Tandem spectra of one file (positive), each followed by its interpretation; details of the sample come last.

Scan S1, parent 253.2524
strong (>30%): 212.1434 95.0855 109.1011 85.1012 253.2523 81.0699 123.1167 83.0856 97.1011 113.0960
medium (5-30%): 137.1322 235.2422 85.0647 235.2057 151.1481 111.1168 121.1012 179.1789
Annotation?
The ion is C17H33O+. RT 10.6 min.
Chance of each structure for C17H34O2 [M+H-H2O]+: 5-hydroxyheptadecan-2-one, CCCCCCCCCCCCC(O)CCC(C)=O (18%) | 2-hydroxyheptadecan-4-one, CCCCCCCCCCCCCC(=O)CC(C)O (5%) | not listed (77%)
Peaks: 81.0699: C6H9+ | 83.0856: C6H11+ | 85.0647: C5H9O+ | 85.1012: C6H13+ | 95.0855: C7H11+ | 97.1011: C7H13+ | 109.1011: C8H13+ | 111.1168: C8H15+ | 113.0960: C7H13O+ | 121.1012: C9H13+ | 123.1167: C9H15+ | 137.1322: C10H17+ | 151.1481: C11H19+ | 179.1789: C13H23+ | 235.2422: C17H31+ | 253.2523: C17H33O+ precursor

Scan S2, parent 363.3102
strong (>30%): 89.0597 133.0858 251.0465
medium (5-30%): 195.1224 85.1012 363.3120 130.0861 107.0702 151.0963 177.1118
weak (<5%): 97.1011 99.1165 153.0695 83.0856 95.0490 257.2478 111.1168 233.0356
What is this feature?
Tentatively 3,6,9,12-Tetraoxatetracosan-1-ol, CCCCCCCCCCCCOCCOCCOCCOCCO or a related isomer (C20H42O5, [M+H]+). Likely class: Organooxygen compounds. RT 10.9 min.
Chance of each structure for C20H42O5 [M+H]+: 3,6,9,12-Tetraoxatetracosan-1-ol, CCCCCCCCCCCCOCCOCCOCCOCCO (68%) | 2-[2-[2-[2-(3-methylundecoxy)ethoxy]ethoxy]ethoxy]ethanol, CCCCCCCCC(C)CCOCCOCCOCCOCCO (4%) | not listed (28%)
Peaks: 85.1012: C6H13+ | 107.0702: C4H11O3+ | 151.0963: C6H15O4+ | 195.1224: C8H19O5+ | 363.3120: C20H43O5+ precursor

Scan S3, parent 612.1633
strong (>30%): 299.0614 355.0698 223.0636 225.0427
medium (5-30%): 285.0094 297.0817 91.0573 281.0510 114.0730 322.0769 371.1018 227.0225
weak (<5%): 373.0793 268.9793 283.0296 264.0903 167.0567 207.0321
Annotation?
Reads as siloxane background ion. RT 12.4 min.

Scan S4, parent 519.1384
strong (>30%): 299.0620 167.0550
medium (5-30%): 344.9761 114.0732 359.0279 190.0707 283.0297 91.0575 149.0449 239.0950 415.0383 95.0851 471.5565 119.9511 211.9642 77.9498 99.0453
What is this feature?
Reads as siloxane background ion. RT 11.2 min.

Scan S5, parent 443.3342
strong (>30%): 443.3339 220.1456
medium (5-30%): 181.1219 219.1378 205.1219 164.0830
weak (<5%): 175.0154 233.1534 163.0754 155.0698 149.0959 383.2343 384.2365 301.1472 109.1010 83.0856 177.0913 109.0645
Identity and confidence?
Ion formula probably C23H48NaO6+. This ion alone may not settle the call. RT 11.1 min.

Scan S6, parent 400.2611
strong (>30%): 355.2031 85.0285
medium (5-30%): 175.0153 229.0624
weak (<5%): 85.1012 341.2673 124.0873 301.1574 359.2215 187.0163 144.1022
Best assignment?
Precursor loses C2H7N to 355.2031. Candidate ion formulas, none certain: C21H39NO4P+ (score 0.87, explains 89%). Top candidate: [M+H]+ of C21H38NO4P. Assuming C21H39NO4P+: peaks explained: 355.2031 C19H32O4P+, 229.0624 C10H14O4P+, 175.0153 C6H8O4P+, 85.1012 C6H13+. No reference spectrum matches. RT 10.7 min.

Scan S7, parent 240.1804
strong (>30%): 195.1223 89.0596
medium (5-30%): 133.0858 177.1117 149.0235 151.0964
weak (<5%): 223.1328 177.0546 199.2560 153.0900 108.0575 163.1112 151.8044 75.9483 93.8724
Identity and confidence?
Tentatively 3,6,9,12-Tetraoxatetradecan-1-ol, CCOCCOCCOCCOCCO or a related isomer (C10H22O5, [M+NH4]+). Likely class: Organooxygen compounds. RT 14.8 min.
Chance of each structure for C10H22O5 [M+NH4]+: 3,6,9,12-Tetraoxatetradecan-1-ol, CCOCCOCCOCCOCCO (41%) | not listed (59%)
Peaks: 89.0596: C4H9O2+ | 151.0964: C6H15O4+ | 177.1117: C8H17O4+ | 195.1223: C8H19O5+

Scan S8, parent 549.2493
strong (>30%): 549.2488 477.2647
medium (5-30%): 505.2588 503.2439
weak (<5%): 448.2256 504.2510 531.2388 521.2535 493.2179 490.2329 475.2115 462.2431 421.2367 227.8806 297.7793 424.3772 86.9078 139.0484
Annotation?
Tentatively C=Cc1c(C)c2cc3nc4c5c6nc(cc7[nH]c(cc1[nH]2)c(C)c7CC)C(C)=C6C(=O)OC5(O)C(=O)CCC4C3C or a related isomer (C33H32N4O4, [M+H]+). RT 11.5 min.
Chance of each structure for C33H32N4O4 [M+H]+: C=Cc1c(C)c2cc3nc4c5c6nc(cc7[nH]c(cc1[nH]2)c(C)c7CC)C(C)=C6C(=O)OC5(O)C(=O)CCC4C3C (35%) | C=CC1=C(C)c2cc3[nH]c(c4c5[nH]c(cc6nc(cc1n2)C(C)=C6CC)c(C)c5C(=O)OC4=O)C(CCC=O)C3C (in silico) (4%) | not listed (61%)
Peaks: 448.2256: C31H30NO2+ | 475.2115: C30H27N4O2+ | 477.2647: C31H33N4O+ | 503.2439: C32H31N4O2+ | 504.2510: C32H32N4O2+• | 505.2588: C32H33N4O2+ | 521.2535: C32H33N4O3+ | 531.2388: C33H31N4O3+ | 549.2488: C33H33N4O4+ precursor

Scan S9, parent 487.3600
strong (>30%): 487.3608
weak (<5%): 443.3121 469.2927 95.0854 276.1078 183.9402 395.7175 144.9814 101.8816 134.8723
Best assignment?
The ion is C25H52NaO7+. This ion alone may not settle the call. RT 11.0 min.

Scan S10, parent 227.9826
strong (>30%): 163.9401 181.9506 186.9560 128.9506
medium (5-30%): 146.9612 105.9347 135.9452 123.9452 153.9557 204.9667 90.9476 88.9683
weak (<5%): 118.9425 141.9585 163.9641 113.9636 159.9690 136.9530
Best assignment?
Reads as inorganic or metal-containing ion. RT 14.5 min.

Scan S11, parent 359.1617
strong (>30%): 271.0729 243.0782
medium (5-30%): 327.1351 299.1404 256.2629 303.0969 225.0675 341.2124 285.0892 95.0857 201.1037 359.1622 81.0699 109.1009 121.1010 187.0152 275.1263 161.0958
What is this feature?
Precursor loses CH4O to 327.1351, C2H4O2 to 299.1404. Low-mass fragments fit 121.1010 C9H13+, 109.1009 C8H13+, 95.0857 C7H11+, 81.0699 C6H9+. Candidate ion formulas, none certain: C17H28O6P+ (score 0.30, explains 76%). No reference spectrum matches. RT 10.2 min.

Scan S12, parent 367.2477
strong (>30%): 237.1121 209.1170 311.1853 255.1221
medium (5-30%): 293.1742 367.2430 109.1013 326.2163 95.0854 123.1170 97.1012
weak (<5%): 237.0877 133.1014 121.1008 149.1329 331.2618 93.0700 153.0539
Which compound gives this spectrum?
C21H35O5+; most likely C21H34O5 as [M+H]+. No structure assigned. RT 10.7 min.
Peaks: 95.0854: C7H11+ | 97.1012: C7H13+ | 109.1013: C8H13+ | 123.1170: C9H15+ | 209.1170: C12H17O3+ | 237.1121: C13H17O4+ | 255.1221: C13H19O5+ | 293.1742: C17H25O4+ | 311.1853: C17H27O5+

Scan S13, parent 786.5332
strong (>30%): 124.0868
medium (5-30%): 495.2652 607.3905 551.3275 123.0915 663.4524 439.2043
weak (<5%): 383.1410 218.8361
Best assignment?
Low-mass fragments fit 124.0868 C6H10N3+, 123.0915 C7H11N2+. No confident formula. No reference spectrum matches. RT 13.1 min.

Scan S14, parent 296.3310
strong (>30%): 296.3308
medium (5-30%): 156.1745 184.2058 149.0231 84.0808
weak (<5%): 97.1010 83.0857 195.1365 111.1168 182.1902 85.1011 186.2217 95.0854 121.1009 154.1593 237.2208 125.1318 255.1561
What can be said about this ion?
C20H42N+; most likely C20H42N as [M]+. No structure assigned. RT 10.5 min.
Peaks: 83.0857: C6H11+ | 84.0808: C5H10N+ | 85.1011: C6H13+ | 97.1010: C7H13+ | 111.1168: C8H15+ | 156.1745: C10H22N+ | 182.1902: C12H24N+ | 184.2058: C12H26N+ | 296.3308: C20H42N+ precursor

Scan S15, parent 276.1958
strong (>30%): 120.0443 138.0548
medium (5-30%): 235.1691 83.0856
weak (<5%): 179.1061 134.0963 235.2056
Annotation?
[M+H]+ of C17H25NO2; best candidate, uncertain: Menthyl anthranilate, CC1CCC(C(C)C)C(OC(=O)c2ccccc2N)C1. RT 11.1 min.
Chance of each structure for C17H25NO2 [M+H]+: Menthyl anthranilate, CC1CCC(C(C)C)C(OC(=O)c2ccccc2N)C1 (69%) | Citronellyl anthranilate, CC(C)=CCCC(C)CCOC(=O)c1ccccc1N (15%) | not listed (16%)
Peaks: 83.0856: C6H11+ | 120.0443: C7H6NO+ | 138.0548: C7H8NO2+ | 235.1691: C15H23O2+

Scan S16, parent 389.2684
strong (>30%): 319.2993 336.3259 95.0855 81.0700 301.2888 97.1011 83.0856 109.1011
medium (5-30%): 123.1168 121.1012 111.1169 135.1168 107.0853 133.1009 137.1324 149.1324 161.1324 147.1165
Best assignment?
C24H37O4+; most likely C24H36O4 as [M+H]+. No structure assigned. RT 11.1 min.
Peaks: 81.0700: C6H9+ | 83.0856: C6H11+ | 95.0855: C7H11+ | 97.1011: C7H13+ | 107.0853: C8H11+ | 109.1011: C8H13+ | 111.1169: C8H15+ | 121.1012: C9H13+ | 123.1168: C9H15+ | 133.1009: C10H13+ | 135.1168: C10H15+ | 137.1324: C10H17+ | 147.1165: C11H15+ | 149.1324: C11H17+ | 161.1324: C12H17+ | 301.2888: C22H37+

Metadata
Source given for the study: environmental samples
Acquired on: Q Exactive
Study design: Ocean dissolved organic matter (DOM) from a coastal pier was extracted on PPL sorbent at different sample pH values to optimize extraction. Duplicate extractions at pH 3 to 6 are compared, with blanks included.
Preparation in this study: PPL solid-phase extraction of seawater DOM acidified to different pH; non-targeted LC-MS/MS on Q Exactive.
Treatment: sample pH 6 before extraction
Extract: PPL solid-phase extraction at pH 6
Setting: coastal pier, seawater
Material: seawater dissolved organic matter
Dataset: Non-targted LC-MS/MS of SIO Pier DOM samples pH-opti
Repository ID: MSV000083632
